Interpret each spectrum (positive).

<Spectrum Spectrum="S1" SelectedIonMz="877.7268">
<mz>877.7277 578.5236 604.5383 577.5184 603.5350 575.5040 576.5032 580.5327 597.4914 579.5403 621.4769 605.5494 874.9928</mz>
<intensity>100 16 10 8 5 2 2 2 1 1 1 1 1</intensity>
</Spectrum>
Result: Ion formula probably C53H98NO8+. The selected precursor is its M+1 isotope peak. RT 8.5 min.

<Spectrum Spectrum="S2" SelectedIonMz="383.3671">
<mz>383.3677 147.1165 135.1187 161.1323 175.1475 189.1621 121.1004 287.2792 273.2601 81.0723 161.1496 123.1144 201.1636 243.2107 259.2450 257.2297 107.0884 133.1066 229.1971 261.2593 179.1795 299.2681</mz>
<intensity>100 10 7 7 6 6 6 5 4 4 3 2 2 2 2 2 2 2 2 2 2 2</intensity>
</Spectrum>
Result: Ion formula probably C28H47+. This scan alone may not settle the call. RT 8.7 min.

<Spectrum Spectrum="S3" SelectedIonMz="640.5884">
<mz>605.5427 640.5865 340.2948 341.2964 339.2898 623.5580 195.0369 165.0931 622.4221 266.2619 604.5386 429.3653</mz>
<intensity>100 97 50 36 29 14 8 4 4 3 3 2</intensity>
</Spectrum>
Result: Composition C39H78NO5+; not identified further. This scan alone may not settle the call. RT 8.0 min.

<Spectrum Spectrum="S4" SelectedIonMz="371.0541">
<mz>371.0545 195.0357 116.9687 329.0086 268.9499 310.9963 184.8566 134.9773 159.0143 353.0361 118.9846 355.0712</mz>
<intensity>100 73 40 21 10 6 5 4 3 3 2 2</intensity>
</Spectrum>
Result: Likely metal adduct ion. (p = 0.78). RT 8.5 min.

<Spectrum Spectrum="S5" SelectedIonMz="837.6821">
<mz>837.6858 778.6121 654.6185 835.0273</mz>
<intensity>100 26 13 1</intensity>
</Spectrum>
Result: Neutral losses: C3H9N to 778.6121. Ion C47H95N2NaO6P+, likely [M+Na]+ of C47H95N2O6P; structure open. (p = 0.90). RT 8.2 min.

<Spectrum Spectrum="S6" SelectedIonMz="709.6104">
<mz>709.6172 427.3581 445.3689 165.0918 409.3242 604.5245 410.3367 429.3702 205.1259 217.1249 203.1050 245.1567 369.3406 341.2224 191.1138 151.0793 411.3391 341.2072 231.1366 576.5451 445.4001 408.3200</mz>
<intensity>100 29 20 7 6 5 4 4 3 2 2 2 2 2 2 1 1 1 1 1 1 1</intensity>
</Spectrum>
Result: Ion formula probably C42H81N2O6+. Another ion of the same compound would help confirm this. RT 8.6 min.

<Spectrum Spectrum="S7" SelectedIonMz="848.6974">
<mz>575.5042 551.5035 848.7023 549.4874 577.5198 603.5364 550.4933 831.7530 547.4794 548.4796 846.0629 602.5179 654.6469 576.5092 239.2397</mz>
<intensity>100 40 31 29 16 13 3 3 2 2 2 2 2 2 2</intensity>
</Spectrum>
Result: Tentatively the lipid PC 40:0 (C48H96NO8P, [M+H]+). The selected precursor is its M+2 isotope peak. (p = 0.54). RT 8.6 min.

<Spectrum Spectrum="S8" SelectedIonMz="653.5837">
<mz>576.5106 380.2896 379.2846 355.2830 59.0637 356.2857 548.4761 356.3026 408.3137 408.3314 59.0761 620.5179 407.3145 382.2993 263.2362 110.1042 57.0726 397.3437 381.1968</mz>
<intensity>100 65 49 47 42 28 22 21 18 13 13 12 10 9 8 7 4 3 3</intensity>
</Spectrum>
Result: Composition C39H77N2O5+; not identified further. Another ion of the same compound would help confirm this. RT 8.0 min.

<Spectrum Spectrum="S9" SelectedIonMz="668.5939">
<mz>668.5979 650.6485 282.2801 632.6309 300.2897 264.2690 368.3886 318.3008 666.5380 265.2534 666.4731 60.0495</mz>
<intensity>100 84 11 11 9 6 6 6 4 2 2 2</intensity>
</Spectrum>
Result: Composition C42H79NNaO3+; not identified further. Another ion of the same compound would help confirm this. RT 8.1 min.

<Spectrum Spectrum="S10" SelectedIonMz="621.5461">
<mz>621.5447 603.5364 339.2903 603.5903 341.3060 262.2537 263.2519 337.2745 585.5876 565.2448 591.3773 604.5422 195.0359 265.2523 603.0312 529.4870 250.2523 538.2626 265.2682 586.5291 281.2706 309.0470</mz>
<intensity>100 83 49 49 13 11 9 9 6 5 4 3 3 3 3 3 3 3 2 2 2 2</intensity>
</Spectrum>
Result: Neutral losses: H2O to 603.5364. Fragment formulas: 603.5364 C39H71O4+, 341.3060 C21H41O3+, 339.2903 C21H39O3+, 337.2745 C21H37O3+. Ion formula probably C39H73O5+. RT 8.1 min.

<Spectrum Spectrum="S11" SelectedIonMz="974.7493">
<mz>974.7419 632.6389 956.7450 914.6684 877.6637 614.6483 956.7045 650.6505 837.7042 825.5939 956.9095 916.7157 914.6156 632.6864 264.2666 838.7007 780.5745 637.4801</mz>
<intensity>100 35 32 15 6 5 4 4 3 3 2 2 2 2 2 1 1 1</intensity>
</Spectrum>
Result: Neutral losses: H2O to 956.7450. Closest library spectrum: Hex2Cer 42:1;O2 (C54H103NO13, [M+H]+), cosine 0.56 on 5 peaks; too weak to name it. RT 8.2 min.

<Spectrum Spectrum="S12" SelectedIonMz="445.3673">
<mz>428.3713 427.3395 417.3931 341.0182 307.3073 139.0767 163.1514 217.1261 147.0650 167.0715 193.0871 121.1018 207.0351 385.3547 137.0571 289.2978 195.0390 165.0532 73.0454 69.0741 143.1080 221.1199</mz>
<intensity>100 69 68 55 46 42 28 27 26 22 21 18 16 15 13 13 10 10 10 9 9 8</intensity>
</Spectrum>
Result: Likely siloxane background ion. This scan alone may not settle the call. (p = 0.93). RT 8.5 min.

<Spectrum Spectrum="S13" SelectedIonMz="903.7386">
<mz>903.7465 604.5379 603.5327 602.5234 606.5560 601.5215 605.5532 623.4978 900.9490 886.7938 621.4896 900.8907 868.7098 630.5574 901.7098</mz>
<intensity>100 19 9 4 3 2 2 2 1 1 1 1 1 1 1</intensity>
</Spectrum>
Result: Ion formula probably C57H100NaO6+. RT 8.4 min.

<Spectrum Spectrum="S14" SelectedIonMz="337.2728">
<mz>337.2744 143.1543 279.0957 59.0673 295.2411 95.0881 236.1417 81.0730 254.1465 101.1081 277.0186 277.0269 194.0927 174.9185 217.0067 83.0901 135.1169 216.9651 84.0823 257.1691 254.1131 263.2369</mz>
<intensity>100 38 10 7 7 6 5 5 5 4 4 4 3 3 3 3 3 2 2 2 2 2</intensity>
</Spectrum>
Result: Fragments with one fitting formula: 143.1543 C8H19N2+, 135.1169 C10H15+, 101.1081 C5H13N2+. RT 8.1 min.

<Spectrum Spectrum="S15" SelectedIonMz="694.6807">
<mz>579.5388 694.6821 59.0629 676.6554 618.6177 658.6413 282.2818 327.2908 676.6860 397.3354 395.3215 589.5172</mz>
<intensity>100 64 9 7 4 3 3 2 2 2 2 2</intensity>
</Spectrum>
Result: Likely inorganic or metal-containing ion. (p = 0.80). RT 8.7 min.

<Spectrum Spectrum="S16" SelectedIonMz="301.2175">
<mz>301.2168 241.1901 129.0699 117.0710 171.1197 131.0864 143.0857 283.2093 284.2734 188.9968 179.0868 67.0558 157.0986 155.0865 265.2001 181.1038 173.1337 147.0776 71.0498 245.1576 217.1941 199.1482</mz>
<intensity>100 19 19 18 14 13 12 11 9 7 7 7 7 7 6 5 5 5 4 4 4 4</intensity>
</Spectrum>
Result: Fragments: 173.1337 C13H17+, 155.0865 C12H11+, 143.0857 C11H11+, 131.0864 C10H11+, 129.0699 C10H9+, 117.0710 C9H9+. Composition C20H29O2+; not identified further. RT 8.7 min.

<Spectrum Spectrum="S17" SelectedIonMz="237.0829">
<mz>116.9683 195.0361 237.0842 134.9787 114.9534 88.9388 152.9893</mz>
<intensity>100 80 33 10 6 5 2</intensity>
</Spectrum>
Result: Reads as calcium adduct ion (CaC8H21O3S+). (p = 0.93). RT 8.5 min.

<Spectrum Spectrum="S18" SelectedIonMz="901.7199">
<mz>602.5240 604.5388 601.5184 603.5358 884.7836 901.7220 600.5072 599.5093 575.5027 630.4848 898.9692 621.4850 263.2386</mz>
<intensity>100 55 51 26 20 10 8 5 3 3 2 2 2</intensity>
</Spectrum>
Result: Ion formula probably C57H98NaO6+. RT 8.4 min.

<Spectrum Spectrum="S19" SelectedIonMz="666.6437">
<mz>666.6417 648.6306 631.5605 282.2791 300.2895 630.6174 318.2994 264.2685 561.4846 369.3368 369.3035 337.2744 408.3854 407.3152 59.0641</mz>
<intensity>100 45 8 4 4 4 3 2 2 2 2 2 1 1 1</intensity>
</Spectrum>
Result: Fragments: 648.6306 C42H82NO3+, 630.6174 C42H80NO2+, 300.2895 C18H38NO2+, 282.2791 C18H36NO+. Probably Cer 42:1;O3, C42H83NO4, as [M+H]+. (p = 0.89). RT 8.3 min.

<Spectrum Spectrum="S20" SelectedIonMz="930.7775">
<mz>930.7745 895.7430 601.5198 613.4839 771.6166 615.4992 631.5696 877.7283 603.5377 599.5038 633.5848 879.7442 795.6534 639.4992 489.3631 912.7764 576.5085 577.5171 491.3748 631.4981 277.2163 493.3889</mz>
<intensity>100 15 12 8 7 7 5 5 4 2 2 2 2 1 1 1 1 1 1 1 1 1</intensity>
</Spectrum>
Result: Neutral losses: H2O + NH3 to 895.7430. Fragments: 895.7430 C57H99O7+, 601.5198 C39H69O4+. Ion C57H104NO8+, likely [M+NH4]+ of C57H100O8; structure open. Class: Glycerolipids. (p = 0.91). RT 8.6 min.

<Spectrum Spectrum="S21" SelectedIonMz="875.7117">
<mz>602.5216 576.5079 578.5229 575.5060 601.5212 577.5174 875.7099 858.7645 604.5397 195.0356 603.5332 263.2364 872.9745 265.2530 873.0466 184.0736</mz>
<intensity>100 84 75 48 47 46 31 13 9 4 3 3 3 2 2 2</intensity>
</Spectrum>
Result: Ion formula probably C55H96NaO6+. Class: Glycerolipids. Another ion of the same compound would help confirm this. (p = 0.87). RT 8.7 min.

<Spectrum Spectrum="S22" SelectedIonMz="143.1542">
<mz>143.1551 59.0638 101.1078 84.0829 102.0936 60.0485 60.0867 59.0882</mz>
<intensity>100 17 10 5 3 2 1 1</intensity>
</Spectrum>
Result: Neutral losses: C3H6 to 101.1078. Ion formula probably C8H19N2+. This spectrum alone may not be enough to confirm it. RT 8.7 min.

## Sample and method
Species named by the depositors: Homo sapiens/Rattus norvegicus
Method: QTOF positive mode
Title: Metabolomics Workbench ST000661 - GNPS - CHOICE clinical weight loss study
